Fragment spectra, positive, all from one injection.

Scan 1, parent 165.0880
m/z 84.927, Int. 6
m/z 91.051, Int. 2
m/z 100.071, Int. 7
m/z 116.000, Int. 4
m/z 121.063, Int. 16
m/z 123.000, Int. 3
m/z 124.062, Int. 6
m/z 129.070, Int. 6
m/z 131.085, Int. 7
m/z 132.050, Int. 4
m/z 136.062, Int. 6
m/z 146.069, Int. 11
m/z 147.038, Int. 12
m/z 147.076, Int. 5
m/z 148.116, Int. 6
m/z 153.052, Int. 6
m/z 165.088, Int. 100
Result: Ion formula probably C8H14NaO2+. Eluted at 2.8 min.

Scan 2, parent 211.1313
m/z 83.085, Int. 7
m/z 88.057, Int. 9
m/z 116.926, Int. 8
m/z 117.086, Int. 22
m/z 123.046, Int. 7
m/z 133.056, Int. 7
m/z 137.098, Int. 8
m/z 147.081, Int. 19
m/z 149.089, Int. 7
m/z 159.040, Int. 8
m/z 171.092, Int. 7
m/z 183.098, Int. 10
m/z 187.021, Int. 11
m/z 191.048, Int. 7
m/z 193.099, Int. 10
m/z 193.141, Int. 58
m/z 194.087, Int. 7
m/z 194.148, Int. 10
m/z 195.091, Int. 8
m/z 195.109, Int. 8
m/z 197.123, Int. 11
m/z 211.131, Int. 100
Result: Ion formula probably C12H19O3+. A better scan would help confirm this. Eluted at 3.0 min.

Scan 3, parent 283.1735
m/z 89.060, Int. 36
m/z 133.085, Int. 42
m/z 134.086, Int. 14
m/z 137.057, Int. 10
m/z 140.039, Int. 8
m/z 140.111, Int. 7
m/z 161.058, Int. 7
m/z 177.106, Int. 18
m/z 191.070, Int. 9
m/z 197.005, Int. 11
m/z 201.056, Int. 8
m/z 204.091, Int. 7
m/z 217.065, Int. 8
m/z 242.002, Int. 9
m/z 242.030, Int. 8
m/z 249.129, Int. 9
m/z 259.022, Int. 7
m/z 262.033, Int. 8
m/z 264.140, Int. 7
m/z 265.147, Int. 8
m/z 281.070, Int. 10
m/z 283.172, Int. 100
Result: Ion formula probably C12H27O7+. A better scan would help confirm this. Eluted at 2.9 min.

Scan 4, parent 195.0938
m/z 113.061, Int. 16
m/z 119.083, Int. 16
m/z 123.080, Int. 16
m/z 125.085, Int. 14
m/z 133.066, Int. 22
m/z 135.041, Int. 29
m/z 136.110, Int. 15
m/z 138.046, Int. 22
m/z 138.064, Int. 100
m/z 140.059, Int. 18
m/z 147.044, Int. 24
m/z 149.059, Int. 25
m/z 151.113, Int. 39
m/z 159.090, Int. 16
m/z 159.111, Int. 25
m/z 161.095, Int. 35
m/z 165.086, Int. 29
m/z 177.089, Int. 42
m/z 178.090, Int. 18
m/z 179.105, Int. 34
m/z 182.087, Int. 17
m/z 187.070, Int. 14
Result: No confident formula. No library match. Eluted at 2.9 min.

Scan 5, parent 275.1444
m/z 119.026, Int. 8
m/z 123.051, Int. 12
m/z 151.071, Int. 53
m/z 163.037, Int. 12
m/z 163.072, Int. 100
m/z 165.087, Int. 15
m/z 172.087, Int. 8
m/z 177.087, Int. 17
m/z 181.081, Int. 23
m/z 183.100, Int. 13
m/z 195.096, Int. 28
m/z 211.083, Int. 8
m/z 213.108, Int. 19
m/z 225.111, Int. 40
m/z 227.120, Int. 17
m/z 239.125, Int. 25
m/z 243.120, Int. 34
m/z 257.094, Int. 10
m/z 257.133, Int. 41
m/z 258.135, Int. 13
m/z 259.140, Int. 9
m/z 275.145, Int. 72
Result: Mass differences fit H2O to 257.133. No confident formula. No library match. Eluted at 2.7 min.

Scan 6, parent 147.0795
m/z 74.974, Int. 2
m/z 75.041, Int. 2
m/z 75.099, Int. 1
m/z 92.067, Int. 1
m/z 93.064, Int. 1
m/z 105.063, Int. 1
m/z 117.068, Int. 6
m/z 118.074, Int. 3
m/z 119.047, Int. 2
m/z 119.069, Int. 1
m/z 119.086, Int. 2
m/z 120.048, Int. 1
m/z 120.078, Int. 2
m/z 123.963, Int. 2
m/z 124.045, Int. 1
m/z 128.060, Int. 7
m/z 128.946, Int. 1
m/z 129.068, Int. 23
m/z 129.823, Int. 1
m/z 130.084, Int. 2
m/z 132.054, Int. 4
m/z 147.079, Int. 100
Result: Ion formula probably C10H11O+. This spectrum alone may not be enough to confirm it. Eluted at 2.9 min.

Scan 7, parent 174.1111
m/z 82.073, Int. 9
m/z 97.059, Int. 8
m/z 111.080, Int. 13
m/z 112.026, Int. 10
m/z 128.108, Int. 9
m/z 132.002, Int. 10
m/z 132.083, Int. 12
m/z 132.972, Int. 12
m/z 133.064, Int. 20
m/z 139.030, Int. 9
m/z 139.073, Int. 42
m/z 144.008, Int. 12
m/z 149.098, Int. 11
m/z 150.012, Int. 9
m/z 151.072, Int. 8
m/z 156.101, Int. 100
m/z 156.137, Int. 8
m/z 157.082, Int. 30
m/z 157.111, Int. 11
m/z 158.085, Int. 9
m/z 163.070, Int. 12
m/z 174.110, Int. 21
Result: Mass differences fit H2O to 156.101, H2O + NH3 to 139.073. Fragments with one fitting formula: 111.080 C7H11O+. No confident formula. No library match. Eluted at 2.7 min.

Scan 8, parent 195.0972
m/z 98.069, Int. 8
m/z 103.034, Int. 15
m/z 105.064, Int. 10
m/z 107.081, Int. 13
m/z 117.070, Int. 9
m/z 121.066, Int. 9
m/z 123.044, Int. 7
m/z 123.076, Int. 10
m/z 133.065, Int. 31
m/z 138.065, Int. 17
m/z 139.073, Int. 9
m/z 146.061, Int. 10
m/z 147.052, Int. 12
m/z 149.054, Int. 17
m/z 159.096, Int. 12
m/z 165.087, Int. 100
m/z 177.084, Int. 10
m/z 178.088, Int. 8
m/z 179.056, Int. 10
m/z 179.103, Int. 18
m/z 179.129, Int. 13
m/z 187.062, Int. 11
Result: Mass differences fit CH2O to 165.087, C2H6O to 149.054. Fragments with one fitting formula: 138.065 C6H8N3O+. No confident formula. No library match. Eluted at 2.7 min.

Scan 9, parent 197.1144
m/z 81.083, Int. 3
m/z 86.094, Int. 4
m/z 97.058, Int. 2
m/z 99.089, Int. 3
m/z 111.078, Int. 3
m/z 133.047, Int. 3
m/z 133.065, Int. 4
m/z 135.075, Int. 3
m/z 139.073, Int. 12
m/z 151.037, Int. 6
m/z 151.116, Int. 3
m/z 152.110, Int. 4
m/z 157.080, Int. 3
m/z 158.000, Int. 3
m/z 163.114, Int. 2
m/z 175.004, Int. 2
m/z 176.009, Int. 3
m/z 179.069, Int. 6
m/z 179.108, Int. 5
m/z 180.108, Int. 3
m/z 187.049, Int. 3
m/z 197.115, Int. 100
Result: Ion formula probably C9H18NaO3+. This spectrum alone may not be enough to confirm it. Eluted at 2.8 min.

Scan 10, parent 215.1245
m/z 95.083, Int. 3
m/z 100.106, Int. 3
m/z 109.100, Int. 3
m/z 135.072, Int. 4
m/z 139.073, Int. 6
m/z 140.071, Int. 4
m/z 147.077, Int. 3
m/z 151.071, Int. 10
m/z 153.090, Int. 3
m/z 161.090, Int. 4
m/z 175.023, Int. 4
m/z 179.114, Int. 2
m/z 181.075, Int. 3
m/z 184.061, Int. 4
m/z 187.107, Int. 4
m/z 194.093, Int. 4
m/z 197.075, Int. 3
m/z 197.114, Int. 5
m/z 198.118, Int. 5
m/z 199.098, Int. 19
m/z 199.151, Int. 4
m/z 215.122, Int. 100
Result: Ion formula probably C7H15N6O2+. This spectrum alone may not be enough to confirm it. Eluted at 2.9 min.

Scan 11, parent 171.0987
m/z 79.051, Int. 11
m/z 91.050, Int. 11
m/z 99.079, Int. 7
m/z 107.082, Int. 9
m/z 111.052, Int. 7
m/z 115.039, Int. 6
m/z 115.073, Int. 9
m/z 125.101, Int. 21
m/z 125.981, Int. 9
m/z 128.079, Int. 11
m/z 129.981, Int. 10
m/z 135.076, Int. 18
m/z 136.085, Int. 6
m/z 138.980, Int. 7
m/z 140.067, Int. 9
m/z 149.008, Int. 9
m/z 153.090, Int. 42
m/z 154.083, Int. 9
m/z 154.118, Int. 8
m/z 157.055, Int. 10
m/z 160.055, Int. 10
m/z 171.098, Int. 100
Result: Mass differences fit 2 H2O to 135.076, CH2O2 + H2O to 107.082. No confident formula. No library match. Eluted at 3.0 min.

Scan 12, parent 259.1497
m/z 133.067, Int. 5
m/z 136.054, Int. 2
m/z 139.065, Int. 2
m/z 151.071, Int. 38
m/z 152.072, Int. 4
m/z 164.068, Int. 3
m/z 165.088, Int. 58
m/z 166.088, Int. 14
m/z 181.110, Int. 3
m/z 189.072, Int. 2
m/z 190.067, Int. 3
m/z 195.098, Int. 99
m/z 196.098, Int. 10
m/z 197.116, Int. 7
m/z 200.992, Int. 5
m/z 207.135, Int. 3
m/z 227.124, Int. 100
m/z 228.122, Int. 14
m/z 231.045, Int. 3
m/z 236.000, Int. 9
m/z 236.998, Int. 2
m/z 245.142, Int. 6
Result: Likely formula C9H18N6O3 ([M+H]+, ion C9H19N6O3+). A better scan would help confirm this. Eluted at 2.7 min.
Peak formulas, by exact mass: m/z 165.088 C6H9N6+ loss of C3H10O3; m/z 195.098 C7H11N6O+ loss of C2H8O2; m/z 227.124 C8H15N6O2+ loss of CH4O

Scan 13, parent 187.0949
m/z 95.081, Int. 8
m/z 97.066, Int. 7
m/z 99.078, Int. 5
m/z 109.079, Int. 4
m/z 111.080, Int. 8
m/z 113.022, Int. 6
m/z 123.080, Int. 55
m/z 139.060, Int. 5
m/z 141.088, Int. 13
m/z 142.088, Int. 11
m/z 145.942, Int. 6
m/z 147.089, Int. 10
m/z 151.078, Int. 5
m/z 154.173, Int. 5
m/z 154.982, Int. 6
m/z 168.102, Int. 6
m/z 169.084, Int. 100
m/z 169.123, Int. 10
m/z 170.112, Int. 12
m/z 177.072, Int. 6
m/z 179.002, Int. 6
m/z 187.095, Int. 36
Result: Mass differences fit H2O to 169.084, CH2O2 to 141.088. Fragments with one fitting formula: 123.080 C8H11O+, 113.022 C5H5O3+, 111.080 C7H11O+. No confident formula. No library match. Eluted at 2.9 min.

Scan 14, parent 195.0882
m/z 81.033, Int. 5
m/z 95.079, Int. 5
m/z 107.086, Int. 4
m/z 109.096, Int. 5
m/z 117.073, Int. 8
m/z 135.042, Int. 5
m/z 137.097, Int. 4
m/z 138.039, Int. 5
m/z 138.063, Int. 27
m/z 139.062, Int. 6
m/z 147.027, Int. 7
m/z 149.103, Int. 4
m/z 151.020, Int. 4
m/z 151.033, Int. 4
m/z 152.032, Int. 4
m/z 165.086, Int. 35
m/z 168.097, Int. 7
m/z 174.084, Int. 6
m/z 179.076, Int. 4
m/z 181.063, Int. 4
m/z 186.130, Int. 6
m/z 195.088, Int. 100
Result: No confident formula. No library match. Eluted at 3.0 min.

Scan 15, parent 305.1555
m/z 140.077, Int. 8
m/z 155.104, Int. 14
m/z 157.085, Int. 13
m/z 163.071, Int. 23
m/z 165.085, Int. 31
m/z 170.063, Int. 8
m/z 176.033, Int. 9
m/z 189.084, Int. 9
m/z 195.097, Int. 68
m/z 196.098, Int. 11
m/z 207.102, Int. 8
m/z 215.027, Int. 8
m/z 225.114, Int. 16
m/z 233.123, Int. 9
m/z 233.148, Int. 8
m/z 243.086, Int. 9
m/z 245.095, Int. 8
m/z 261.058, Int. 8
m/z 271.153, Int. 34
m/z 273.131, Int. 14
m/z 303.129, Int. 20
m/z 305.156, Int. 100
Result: Ion formula probably C12H26NaO7+. Another ion of the same compound would help confirm this. Eluted at 3.0 min.

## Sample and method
Species named by the depositors: Sediment community
Mass spectrometer: maXis
Method: maXis
Extract: ethyl acetate
Material: sediment extract
Dataset: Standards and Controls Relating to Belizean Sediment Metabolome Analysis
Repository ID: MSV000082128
